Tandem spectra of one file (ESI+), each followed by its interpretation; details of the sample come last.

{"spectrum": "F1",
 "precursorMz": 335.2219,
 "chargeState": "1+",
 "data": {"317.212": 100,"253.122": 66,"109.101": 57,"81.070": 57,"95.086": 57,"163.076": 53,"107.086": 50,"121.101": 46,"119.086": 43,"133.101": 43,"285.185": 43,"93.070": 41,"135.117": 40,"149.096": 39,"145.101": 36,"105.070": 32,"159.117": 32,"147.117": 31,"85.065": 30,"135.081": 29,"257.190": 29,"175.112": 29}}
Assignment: C20H31O4+; most likely C20H30O4 as [M+H]+. No structure assigned. Estimated probability 0.71. RT 10.3 min.

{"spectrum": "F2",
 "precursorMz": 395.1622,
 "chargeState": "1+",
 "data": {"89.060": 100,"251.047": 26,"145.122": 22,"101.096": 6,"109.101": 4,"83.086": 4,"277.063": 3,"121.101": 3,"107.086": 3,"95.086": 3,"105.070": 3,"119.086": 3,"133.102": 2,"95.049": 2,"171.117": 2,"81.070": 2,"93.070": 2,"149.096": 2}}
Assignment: C20H28O6P+; most likely C20H27O6P as [M+H]+. No structure assigned. A better scan would help confirm this. Estimated probability 0.88. RT 10.1 min.
Ranked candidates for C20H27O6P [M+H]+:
- 16% CCCCOCCOCCOP(=O)(Oc1ccccc1)Oc1ccccc1 (in silico)
- 84% other

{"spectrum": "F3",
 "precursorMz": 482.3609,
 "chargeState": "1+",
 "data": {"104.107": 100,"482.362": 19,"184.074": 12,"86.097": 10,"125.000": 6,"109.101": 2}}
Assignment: Likely the lipid LPC O-16:0 (C24H52NO6P, [M+H]+). Estimated probability 0.84. RT 10.2 min.

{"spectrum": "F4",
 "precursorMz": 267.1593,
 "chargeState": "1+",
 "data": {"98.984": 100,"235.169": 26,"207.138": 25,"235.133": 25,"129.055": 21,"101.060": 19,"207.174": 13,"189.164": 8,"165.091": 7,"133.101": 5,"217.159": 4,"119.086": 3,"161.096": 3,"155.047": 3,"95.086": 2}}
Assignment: C15H23O4+; most likely C15H22O4 as [M+H]+. No structure assigned. RT 10.1 min.

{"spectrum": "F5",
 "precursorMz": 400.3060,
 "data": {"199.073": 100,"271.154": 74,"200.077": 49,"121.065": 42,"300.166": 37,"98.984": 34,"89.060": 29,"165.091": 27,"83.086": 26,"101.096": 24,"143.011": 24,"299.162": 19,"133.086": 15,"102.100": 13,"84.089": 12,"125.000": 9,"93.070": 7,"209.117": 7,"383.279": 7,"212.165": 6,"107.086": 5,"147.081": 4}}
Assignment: C22H42NO5+; most likely C22H38O5 as [M+NH4]+. No structure assigned. Some main peaks are unassigned, so the spectrum may be mixed. RT 10.3 min.

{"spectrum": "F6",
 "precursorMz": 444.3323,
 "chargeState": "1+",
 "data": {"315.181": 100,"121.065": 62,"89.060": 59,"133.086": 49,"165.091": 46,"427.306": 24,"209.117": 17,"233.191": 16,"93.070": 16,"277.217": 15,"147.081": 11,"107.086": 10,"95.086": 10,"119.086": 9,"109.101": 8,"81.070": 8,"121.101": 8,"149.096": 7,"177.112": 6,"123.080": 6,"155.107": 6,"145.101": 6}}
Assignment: Tentatively CC(C)(C)CC(C)(C)c1ccc(OCCOCCOCCOCCOCCO)cc1 (C24H42O6, [M+NH4]+). Estimated probability 0.55. RT 10.3 min.
Ranked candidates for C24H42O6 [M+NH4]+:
- 55% CC(C)(C)CC(C)(C)c1ccc(OCCOCCOCCOCCOCCO)cc1
- 45% other

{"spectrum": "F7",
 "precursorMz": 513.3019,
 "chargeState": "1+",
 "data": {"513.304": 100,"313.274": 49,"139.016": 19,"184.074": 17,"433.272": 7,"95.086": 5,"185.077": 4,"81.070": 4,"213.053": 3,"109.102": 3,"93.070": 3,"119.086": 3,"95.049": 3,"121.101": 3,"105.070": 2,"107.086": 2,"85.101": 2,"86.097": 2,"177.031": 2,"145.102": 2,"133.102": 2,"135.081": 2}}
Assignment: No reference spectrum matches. No formula scored well. Low-mass fragments fit 121.101 C9H13+, 119.086 C9H11+, 109.102 C8H13+, 105.070 C8H9+, 95.086 C7H11+, 95.049 C6H7O+, 93.070 C7H9+, 81.070 C6H9+. RT 10.0 min.

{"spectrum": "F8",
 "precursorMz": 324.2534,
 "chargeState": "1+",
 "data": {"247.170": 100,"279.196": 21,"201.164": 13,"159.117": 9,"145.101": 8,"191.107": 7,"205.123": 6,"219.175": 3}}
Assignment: Main product ions: 279.196 C17H27O3+, 247.170 C16H23O2+. C19H34NO3+; most likely C19H30O3 as [M+NH4]+. No structure assigned. Estimated probability 0.88. RT 10.2 min.

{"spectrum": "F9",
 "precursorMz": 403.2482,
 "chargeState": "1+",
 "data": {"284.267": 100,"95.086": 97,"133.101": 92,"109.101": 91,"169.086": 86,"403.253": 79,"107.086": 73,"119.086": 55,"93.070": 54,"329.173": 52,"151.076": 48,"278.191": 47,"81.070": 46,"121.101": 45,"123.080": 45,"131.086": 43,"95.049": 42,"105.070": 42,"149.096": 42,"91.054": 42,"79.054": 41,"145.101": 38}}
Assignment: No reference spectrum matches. No formula scored well. Low-mass fragments fit 169.086 C9H13O3+, 151.076 C9H11O2+, 133.101 C10H13+, 119.086 C9H11+, 109.101 C8H13+, 107.086 C8H11+, 95.086 C7H11+, 93.070 C7H9+. RT 10.0 min.

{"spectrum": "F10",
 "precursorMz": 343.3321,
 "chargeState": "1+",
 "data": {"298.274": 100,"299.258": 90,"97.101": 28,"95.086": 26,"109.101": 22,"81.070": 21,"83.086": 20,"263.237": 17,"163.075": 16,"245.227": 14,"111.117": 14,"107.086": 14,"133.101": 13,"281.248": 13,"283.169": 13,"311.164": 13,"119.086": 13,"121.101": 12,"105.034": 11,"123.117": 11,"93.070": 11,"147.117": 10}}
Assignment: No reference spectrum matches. No formula scored well. Neutral losses: C2H7N to 298.274. Low-mass fragments fit 133.101 C10H13+, 111.117 C8H15+, 109.101 C8H13+, 107.086 C8H11+, 97.101 C7H13+, 95.086 C7H11+, 83.086 C6H11+, 81.070 C6H9+. RT 10.3 min.

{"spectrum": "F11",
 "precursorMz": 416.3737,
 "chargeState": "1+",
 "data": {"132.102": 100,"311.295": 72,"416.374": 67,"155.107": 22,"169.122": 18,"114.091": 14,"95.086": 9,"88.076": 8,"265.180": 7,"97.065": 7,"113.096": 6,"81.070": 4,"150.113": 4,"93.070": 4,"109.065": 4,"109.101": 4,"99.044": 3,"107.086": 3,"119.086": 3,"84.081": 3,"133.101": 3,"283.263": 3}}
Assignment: Peaks explained: 311.295 C20H39O2+, 169.122 C10H17O2+, 155.107 C9H15O2+, 132.102 C6H14NO2+. [M+H]+ of C24H49NO4; a weak lead is CCCCCCCCCCCCCCCCCC(=O)OCCN(CCO)CCO or something close to it. Class: Fatty Acyls. Estimated probability 0.60. RT 10.3 min.
Ranked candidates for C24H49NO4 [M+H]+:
- 60% CCCCCCCCCCCCCCCCCC(=O)OCCN(CCO)CCO
- 40% other

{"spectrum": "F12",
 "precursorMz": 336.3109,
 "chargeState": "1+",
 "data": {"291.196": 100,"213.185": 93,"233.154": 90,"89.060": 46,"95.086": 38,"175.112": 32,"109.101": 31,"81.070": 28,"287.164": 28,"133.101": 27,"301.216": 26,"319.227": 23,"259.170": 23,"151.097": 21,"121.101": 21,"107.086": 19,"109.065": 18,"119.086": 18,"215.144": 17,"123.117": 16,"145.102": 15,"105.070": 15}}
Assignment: Peaks explained: 133.101 C10H13+, 109.101 C8H13+, 95.086 C7H11+, 81.070 C6H9+. Ion formula probably C18H42NO4+. RT 10.2 min.

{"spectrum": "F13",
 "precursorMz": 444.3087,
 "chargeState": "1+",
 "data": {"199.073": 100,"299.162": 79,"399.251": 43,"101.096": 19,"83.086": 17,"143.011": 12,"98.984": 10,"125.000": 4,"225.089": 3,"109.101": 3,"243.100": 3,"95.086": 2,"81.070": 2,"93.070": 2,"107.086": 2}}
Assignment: Fragments: 399.251 C18H40O7P+, 299.162 C12H28O6P+, 199.073 C6H16O5P+, 101.096 C6H13O+. C20H47NO7P+; most likely C20H43O7P as [M+NH4]+. No structure assigned. Estimated probability 0.83. RT 10.3 min.
Ranked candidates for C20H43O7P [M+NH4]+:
- 10% CCCCCCOCCOP(=O)(OCCOCCCC)OCCOCCCC (in silico)
- 90% other

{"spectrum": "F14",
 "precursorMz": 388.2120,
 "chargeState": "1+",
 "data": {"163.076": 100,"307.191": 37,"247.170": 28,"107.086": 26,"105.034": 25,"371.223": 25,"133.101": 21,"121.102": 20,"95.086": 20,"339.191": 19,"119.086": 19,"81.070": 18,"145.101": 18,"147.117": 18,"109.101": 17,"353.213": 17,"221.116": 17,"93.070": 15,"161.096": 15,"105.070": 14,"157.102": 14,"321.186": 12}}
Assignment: Ion formula probably C22H30NO5+. Estimated probability 0.81. RT 10.3 min.

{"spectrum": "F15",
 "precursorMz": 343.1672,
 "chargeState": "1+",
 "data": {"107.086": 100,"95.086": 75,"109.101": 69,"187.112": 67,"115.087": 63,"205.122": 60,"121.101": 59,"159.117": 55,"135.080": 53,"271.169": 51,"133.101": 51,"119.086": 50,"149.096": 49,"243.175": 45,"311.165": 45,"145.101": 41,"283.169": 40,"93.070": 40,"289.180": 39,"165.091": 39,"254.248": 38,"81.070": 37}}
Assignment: Ion formula probably C18H28ClO4+. This ion alone may not settle the call. Estimated probability 0.82. RT 10.0 min.

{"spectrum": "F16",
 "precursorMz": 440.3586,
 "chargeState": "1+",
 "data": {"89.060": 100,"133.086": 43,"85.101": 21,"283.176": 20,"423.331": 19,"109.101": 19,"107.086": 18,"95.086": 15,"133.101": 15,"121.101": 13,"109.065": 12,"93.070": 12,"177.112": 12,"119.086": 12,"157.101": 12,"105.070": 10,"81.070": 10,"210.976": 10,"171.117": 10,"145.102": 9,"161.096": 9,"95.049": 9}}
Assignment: Main product ions: 133.086 C6H13O3+, 89.060 C4H9O2+. [M+NH4]+ of C22H46O7; a weak lead is CCCCCCCCCCOCCOCCOCCOCCOCCOCCO or something close to it. Class: Organooxygen compounds. Estimated probability 0.50. RT 10.2 min.
Ranked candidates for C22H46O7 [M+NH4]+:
- 44% CCCCCCCCCCOCCOCCOCCOCCOCCOCCO
- 5% CC(C)CCCCCCCOCCOCCOCCOCCOCCOCCO
- 51% other

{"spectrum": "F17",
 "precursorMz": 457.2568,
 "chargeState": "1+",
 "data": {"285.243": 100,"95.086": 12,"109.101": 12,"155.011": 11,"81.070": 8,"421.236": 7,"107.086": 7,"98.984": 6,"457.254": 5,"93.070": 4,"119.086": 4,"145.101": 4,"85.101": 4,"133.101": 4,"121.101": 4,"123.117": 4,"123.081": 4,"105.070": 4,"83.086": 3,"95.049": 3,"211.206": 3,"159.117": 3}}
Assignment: Likely the lipid LPG 14:0 (C20H41O9P, [M+H]+). Estimated probability 0.86. RT 10.2 min.

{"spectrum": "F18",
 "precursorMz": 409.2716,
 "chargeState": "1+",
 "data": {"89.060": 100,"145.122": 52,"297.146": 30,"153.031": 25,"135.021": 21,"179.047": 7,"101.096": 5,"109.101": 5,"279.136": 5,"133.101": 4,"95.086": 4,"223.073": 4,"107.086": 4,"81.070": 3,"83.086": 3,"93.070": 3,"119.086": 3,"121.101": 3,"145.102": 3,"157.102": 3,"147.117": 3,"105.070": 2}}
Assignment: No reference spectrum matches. Formula candidates: C20H42O6P+, score 0.34; C25H38NaO3+, score 0.11. Low-mass fragments fit 145.122 C8H17O2+, 109.101 C8H13+, 101.096 C6H13O+, 89.060 C4H9O2+. RT 10.2 min.

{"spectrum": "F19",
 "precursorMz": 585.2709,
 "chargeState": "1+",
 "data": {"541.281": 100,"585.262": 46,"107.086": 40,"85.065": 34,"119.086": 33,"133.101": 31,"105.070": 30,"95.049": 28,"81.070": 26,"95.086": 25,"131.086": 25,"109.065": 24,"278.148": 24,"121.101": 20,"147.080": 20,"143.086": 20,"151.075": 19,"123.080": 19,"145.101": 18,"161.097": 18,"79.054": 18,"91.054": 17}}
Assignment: C33H37N4O6+; most likely C33H36N4O6 as [M+H]+. No structure assigned. A better scan would help confirm this. Estimated probability 0.70. RT 10.3 min.

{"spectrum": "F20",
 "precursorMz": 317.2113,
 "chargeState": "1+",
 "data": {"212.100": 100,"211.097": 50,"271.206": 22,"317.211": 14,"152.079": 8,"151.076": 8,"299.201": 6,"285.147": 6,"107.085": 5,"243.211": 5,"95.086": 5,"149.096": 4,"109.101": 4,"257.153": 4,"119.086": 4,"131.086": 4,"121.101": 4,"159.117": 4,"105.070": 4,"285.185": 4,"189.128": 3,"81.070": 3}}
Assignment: Composition C20H29O3+; not identified further. Some main peaks are unassigned, so the spectrum may be mixed. RT 10.2 min.

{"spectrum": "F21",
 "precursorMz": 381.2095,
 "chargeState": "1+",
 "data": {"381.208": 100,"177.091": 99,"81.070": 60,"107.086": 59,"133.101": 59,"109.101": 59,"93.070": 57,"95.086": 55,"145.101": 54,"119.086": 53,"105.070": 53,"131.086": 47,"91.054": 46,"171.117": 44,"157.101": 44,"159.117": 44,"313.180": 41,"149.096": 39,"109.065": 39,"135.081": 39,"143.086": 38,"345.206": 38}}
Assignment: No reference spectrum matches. Formula candidates: C21H33O4S+, score 0.95. Low-mass fragments fit 133.101 C10H13+, 119.086 C9H11+, 109.101 C8H13+, 107.086 C8H11+, 105.070 C8H9+, 95.086 C7H11+, 93.070 C7H9+, 81.070 C6H9+. RT 10.1 min.

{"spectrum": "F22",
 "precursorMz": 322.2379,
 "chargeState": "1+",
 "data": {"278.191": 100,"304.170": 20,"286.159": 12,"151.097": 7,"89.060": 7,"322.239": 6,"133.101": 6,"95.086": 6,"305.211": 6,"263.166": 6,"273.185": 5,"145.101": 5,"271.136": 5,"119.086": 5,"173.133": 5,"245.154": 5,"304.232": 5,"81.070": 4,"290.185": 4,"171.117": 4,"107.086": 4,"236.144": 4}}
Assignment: C19H32NO3+; most likely C19H28O3 as [M+NH4]+. No structure assigned. Some main peaks are unassigned, so the spectrum may be mixed. RT 10.3 min.

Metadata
Source given for the study: Ocean Environmental Samples
Acquired on: Q Exactive
Method: Q Exactive
Project: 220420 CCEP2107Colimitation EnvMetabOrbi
